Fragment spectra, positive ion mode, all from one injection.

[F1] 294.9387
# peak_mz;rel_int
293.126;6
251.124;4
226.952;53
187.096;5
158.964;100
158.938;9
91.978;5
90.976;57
Reads as inorganic or metal-containing ion. tR 611 s.

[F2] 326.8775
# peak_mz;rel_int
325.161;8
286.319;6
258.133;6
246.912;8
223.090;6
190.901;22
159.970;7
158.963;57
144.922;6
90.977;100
Probably not a sample metabolite as such: salt cluster ion, C2H4O4Cl2F3Na3K+. A better scan would help confirm this. tR 580 s.

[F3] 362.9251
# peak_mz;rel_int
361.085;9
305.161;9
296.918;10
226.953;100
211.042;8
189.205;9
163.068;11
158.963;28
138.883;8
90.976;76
Reads as inorganic or metal-containing ion. tR 572 s.

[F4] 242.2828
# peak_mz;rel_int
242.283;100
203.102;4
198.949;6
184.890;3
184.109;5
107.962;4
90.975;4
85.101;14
Ion formula C16H36N+; adduct and structure open. A better scan would help confirm this. tR 591 s.

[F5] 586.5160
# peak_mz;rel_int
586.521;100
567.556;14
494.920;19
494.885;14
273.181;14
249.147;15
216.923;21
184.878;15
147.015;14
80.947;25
Ion formula C36H69NNaO3+; adduct and structure open. This ion alone may not settle the call. Much of the strong signal is not assigned to this ion. tR 588 s.

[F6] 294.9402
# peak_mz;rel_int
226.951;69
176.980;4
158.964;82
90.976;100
Probably not a sample metabolite as such: salt cluster ion, C4O4F6Na3+. tR 597 s.

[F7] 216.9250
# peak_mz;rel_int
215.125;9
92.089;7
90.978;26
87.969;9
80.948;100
Probably not a sample metabolite as such: salt cluster ion, C2O2ClF3Na3+. A better scan would help confirm this. tR 613 s.

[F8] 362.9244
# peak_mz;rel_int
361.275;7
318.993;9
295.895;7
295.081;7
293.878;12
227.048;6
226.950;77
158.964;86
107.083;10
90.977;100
Reads as inorganic or metal-containing ion. tR 587 s.

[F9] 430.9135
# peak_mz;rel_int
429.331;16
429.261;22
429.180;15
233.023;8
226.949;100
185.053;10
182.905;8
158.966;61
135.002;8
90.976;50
Reads as inorganic or metal-containing ion. A better scan would help confirm this. tR 581 s.

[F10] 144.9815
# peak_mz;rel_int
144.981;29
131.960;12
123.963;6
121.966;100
Reads as inorganic or metal-containing ion. tR 590 s.

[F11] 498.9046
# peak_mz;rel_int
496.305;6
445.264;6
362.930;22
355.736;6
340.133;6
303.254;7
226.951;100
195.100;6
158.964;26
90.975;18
Reads as inorganic or metal-containing ion. tR 617 s.

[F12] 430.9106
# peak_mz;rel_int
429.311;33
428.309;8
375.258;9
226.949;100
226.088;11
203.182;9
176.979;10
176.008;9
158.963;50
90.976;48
Reads as inorganic or metal-containing ion. tR 578 s.

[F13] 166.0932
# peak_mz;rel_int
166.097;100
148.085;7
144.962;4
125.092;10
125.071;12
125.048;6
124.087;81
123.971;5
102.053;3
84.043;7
Tentative composition C10H13O2+. What was isolated is the M+1 isotope of that ion. tR 612 s.

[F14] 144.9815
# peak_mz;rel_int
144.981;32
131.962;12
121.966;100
Reads as inorganic or metal-containing ion. tR 583 s.

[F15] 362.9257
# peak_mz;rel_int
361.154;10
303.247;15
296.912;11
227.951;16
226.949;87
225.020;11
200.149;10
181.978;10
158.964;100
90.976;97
Reads as inorganic or metal-containing ion. tR 588 s.

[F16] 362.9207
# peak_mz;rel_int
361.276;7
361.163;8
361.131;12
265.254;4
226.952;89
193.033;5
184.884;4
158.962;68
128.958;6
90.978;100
Reads as inorganic or metal-containing ion. tR 616 s.

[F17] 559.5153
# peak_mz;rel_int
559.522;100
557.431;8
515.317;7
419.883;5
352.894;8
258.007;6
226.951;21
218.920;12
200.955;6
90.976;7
Tentative composition C34H68N2NaO2+. This ion alone may not settle the call. tR 617 s.

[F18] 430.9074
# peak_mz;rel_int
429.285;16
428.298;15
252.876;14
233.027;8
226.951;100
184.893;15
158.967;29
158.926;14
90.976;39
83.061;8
By mass alone: 83.061 C4H7N2+. tR 587 s.

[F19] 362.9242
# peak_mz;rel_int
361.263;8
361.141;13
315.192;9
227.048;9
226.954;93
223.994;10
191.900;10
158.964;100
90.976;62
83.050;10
Reads as inorganic or metal-containing ion. tR 574 s.

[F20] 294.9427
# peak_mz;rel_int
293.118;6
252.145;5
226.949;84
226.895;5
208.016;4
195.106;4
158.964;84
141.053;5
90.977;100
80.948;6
Probably not a sample metabolite as such: salt cluster ion, C4O4F6Na3+. tR 599 s.

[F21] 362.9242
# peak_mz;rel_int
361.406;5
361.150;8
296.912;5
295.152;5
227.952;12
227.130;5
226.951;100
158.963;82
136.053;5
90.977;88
Reads as inorganic or metal-containing ion. tR 608 s.

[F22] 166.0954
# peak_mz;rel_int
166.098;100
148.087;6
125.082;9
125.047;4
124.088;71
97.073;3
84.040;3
Ion C8H12N3O+, likely [M+H]+ of C8H11N3O; structure open. tR 615 s.
Assigned peaks: 124.088 C6H10N3+ loss of C2H2O; 148.087 C8H10N3+ loss of H2O; 166.098 C8H12N3O+ (precursor)
Possible structures for C8H11N3O [M+H]+ (probability): CC(=O)Nc1ccc(C)c(N)n1 (in silico), p=0.08; CC(=O)Nc1cc(C)cc(N)n1 (in silico), p=0.04; CC(=O)Nc1nc(N)ccc1C (in silico), p=0.03; other, p=0.85

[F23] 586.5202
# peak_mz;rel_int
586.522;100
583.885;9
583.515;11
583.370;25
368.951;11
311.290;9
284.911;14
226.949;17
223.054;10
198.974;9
Ion formula C36H69NNaO3+; adduct and structure open. This ion alone may not settle the call. tR 592 s.

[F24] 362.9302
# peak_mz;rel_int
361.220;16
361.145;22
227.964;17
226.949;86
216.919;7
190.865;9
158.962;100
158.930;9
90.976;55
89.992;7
Reads as inorganic or metal-containing ion. tR 580 s.

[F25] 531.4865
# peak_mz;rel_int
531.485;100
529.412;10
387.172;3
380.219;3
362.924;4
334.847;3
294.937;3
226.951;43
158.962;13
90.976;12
Ion formula C32H64N2NaO2+; adduct and structure open. This ion alone may not settle the call. tR 577 s.

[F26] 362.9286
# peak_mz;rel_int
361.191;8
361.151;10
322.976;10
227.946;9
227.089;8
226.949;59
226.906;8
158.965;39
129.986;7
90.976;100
Probably not a sample metabolite as such: salt cluster ion, C2H9O10SNa6+. tR 573 s.

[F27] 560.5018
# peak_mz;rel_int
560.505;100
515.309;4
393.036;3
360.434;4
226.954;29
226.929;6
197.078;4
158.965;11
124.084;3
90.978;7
Tentative composition C36H66NO3+. A better scan would help confirm this. tR 585 s.

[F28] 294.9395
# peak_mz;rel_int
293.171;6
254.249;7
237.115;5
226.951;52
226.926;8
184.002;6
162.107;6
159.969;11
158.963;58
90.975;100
Probably not a sample metabolite as such: salt cluster ion, C4O4F6Na3+. tR 579 s.

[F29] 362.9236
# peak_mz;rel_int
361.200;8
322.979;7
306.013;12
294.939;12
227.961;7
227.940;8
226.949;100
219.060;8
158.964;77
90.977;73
Reads as inorganic or metal-containing ion. tR 586 s.

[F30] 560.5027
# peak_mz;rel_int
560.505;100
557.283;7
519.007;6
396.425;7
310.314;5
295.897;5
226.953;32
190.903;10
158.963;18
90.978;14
Tentative composition C36H66NO3+. A better scan would help confirm this. tR 584 s.

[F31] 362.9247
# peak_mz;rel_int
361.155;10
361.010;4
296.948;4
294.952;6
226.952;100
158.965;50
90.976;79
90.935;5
Reads as inorganic or metal-containing ion. tR 614 s.

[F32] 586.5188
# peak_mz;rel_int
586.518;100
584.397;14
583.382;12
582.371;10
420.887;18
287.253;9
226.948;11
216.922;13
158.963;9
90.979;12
Ion formula C36H69NNaO3+; adduct and structure open. This ion alone may not settle the call. tR 592 s.

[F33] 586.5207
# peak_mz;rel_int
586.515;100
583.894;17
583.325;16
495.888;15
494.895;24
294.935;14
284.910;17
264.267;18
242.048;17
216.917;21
Ion formula C36H69NNaO3+; adduct and structure open. This ion alone may not settle the call. Much of the strong signal is not assigned to this ion. tR 590 s.

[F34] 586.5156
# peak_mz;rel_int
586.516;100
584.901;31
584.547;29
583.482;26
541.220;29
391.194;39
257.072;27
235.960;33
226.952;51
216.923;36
Ion formula C36H69NNaO3+; adduct and structure open. This ion alone may not settle the call. Much of the strong signal is not assigned to this ion. tR 589 s.

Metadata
Sample origin: Homo sapiens
Mass spectrometer: impact
Time: day 24
Method: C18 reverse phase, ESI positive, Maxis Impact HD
Clinical group: healthy
Extract: ethanol-water (9:1)
Material: feces
Dataset: Malawi Legume Study
